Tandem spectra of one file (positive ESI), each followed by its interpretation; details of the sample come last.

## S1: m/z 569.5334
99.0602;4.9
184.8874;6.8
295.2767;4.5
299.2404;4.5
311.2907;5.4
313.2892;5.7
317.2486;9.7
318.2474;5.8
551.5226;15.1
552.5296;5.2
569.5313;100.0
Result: Likely inorganic or metal-containing ion. Retention 8.4 min.

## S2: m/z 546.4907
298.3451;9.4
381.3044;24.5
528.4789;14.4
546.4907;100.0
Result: Ion formula C35H64NO3+; adduct and structure open. A better scan would help confirm this. Retention 8.6 min.

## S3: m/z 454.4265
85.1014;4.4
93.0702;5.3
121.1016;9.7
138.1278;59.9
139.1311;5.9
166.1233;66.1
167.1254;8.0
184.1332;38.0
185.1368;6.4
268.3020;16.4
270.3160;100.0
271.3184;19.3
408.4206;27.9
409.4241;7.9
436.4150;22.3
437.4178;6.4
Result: [M+H]+ of C28H55NO3; a weak lead is 10-(octadecylamino)-10-oxodecanoic acid, CCCCCCCCCCCCCCCCCCNC(=O)CCCCCCCCC(=O)O or something close to it. Retention 9.2 min.
Assigned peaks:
85.1014 = C6H13+
93.0702 = C7H9+
121.1016 = C9H13+
138.1278 = C9H16N+
166.1233 = C10H16NO+
184.1332 = C10H18NO2+
270.3160 = C18H40N+
408.4206 = C27H54NO+ loss of CH2O2
436.4150 = C28H54NO2+ loss of H2O
Ranked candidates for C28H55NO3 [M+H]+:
10-(octadecylamino)-10-oxodecanoic acid, CCCCCCCCCCCCCCCCCCNC(=O)CCCCCCCCC(=O)O 69%
not listed 31%

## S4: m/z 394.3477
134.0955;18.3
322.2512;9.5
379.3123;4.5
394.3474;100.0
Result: Ion formula C28H44N+; adduct and structure open. A better scan would help confirm this. Retention 9.9 min.

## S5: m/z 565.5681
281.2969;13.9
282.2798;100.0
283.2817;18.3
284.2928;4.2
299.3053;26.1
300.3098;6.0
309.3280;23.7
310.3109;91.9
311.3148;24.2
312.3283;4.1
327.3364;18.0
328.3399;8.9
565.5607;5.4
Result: Likely N-[2-(hexadecanoylamino)ethyl]octadecanamide, CCCCCCCCCCCCCCCCCC(=O)NCCNC(=O)CCCCCCCCCCCCCCC or a close isomer (C36H72N2O2, [M+H]+). Retention 10.3 min.
Assigned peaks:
282.2798 = C18H36NO+
299.3053 = C18H39N2O+
309.3280 = C20H41N2+
310.3109 = C20H40NO+
327.3364 = C20H43N2O+
Ranked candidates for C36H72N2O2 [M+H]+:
N-[2-(hexadecanoylamino)ethyl]octadecanamide, CCCCCCCCCCCCCCCCCC(=O)NCCNC(=O)CCCCCCCCCCCCCCC 73%
not listed 27%

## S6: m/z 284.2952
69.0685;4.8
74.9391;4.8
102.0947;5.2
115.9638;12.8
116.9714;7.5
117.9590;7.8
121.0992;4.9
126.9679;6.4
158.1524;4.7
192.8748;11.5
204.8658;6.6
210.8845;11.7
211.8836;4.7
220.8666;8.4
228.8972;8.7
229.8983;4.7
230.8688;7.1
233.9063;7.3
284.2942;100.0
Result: Ion formula probably C18H38NO+. Retention 8.5 min.

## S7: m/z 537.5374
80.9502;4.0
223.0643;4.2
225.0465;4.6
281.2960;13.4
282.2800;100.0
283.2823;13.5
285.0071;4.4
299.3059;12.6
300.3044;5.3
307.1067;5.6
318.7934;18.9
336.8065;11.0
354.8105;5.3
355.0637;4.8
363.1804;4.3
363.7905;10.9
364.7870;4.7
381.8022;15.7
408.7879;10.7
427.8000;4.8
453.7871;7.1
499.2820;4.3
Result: [M+H]+ of C34H68N2O2; a weak lead is N-[2-(hexadecanoylamino)ethyl]hexadecanamide, CCCCCCCCCCCCCCCC(=O)NCCNC(=O)CCCCCCCCCCCCCCC or something close to it. Likely class: Fatty Acyls. Retention 10.2 min.
Assigned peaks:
281.2960 = C18H37N2+
282.2800 = C18H36NO+
299.3059 = C18H39N2O+
Ranked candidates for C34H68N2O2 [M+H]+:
N-[2-(hexadecanoylamino)ethyl]hexadecanamide, CCCCCCCCCCCCCCCC(=O)NCCNC(=O)CCCCCCCCCCCCCCC 63%
not listed 37%

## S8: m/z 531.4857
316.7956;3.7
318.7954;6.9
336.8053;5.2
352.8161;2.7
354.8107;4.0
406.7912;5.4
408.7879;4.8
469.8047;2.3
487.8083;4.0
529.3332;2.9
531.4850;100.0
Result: Ion formula C32H64N2NaO2+; adduct and structure open. Another ion of the same compound would help confirm this. Retention 10.6 min.

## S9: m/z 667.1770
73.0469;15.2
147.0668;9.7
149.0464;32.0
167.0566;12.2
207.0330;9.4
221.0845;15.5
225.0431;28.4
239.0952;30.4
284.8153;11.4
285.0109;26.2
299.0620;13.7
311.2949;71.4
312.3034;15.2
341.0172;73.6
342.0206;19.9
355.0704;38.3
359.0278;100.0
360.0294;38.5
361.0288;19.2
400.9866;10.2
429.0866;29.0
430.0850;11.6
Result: Likely siloxane background ion. Retention 9.5 min.

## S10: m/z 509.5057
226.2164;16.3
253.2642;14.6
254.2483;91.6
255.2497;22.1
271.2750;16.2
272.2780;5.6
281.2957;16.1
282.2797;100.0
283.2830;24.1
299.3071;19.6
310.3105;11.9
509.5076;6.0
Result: [M+H]+ of C32H64N2O2; a weak lead is N-[2-(tetradecanoylamino)ethyl]hexadecanamide, CCCCCCCCCCCCCCCC(=O)NCCNC(=O)CCCCCCCCCCCCC or something close to it. Likely class: Fatty Acyls. Retention 10.6 min.
Assigned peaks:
226.2164 = C14H28NO+
253.2642 = C16H33N2+
254.2483 = C16H32NO+
271.2750 = C16H35N2O+
281.2957 = C18H37N2+
282.2797 = C18H36NO+
299.3071 = C18H39N2O+
310.3105 = C20H40NO+
509.5076 = precursor
Ranked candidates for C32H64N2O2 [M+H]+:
N-[2-(tetradecanoylamino)ethyl]hexadecanamide, CCCCCCCCCCCCCCCC(=O)NCCNC(=O)CCCCCCCCCCCCC 50%
not listed 50%

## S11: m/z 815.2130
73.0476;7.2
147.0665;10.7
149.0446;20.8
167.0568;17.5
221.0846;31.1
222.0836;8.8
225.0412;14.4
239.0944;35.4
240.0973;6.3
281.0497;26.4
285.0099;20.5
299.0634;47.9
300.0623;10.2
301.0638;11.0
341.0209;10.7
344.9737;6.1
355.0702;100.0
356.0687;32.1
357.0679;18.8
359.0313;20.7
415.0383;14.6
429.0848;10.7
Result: By mass alone: 167.0568 C6H7N4O2+, 149.0446 C5H9O5+, 147.0665 C7H7N4+. Retention 10.4 min.

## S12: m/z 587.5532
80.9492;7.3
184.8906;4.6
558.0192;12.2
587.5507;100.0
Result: Likely inorganic or metal-containing ion. Retention 9.7 min.

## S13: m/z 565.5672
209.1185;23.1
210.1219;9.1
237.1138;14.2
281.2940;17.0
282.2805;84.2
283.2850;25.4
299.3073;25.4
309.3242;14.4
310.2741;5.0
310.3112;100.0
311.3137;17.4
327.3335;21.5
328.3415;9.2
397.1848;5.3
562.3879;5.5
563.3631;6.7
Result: Likely N-[2-(hexadecanoylamino)ethyl]octadecanamide, CCCCCCCCCCCCCCCCCC(=O)NCCNC(=O)CCCCCCCCCCCCCCC or a close isomer (C36H72N2O2, [M+H]+). Likely class: Fatty Acyls. A better scan would help confirm this. Retention 10.9 min.
Assigned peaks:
282.2805 = C18H36NO+
310.2741 = C19H36NO2+
310.3112 = C20H40NO+
Ranked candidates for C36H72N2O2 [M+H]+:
N-[2-(hexadecanoylamino)ethyl]octadecanamide, CCCCCCCCCCCCCCCCCC(=O)NCCNC(=O)CCCCCCCCCCCCCCC 74%
not listed 26%

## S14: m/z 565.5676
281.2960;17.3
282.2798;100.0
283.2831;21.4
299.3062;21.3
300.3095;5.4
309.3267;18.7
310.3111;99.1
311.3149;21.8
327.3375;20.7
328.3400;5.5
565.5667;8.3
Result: Likely N-[2-(hexadecanoylamino)ethyl]octadecanamide, CCCCCCCCCCCCCCCCCC(=O)NCCNC(=O)CCCCCCCCCCCCCCC or a close isomer (C36H72N2O2, [M+H]+). Retention 9.8 min.
Assigned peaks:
281.2960 = C18H37N2+
282.2798 = C18H36NO+
299.3062 = C18H39N2O+
309.3267 = C20H41N2+
310.3111 = C20H40NO+
327.3375 = C20H43N2O+
565.5667 = precursor
Ranked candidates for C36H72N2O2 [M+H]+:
N-[2-(hexadecanoylamino)ethyl]octadecanamide, CCCCCCCCCCCCCCCCCC(=O)NCCNC(=O)CCCCCCCCCCCCCCC 73%
not listed 27%

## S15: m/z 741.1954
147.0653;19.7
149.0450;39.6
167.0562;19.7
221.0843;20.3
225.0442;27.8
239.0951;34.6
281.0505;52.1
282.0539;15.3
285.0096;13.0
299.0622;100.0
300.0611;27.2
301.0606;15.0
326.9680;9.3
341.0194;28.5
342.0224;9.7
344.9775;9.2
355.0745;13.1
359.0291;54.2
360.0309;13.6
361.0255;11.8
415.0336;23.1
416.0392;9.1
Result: By mass alone: 167.0562 C6H7N4O2+, 149.0450 C5H9O5+, 147.0653 C6H11O4+. Retention 9.9 min.

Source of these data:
Sample origin: Acinonyx jubatus
Mass spectrometer: maXis
Study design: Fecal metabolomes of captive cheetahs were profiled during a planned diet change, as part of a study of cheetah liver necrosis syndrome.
Preparation in this study: Fecal samples dried, extracted with cold 50% methanol, homogenized and centrifuged. UHPLC with a Kinetex C18 column, water/acetonitrile with 0.1% formic acid gradient, Bruker maXis Q-TOF, positive mode data-dependent MS/MS.
Method: C18 UHPLC, maXis Q-TOF, positive mode
Extract: 50% methanol
Treatment: diet transition phase 2
Material: feces
Title: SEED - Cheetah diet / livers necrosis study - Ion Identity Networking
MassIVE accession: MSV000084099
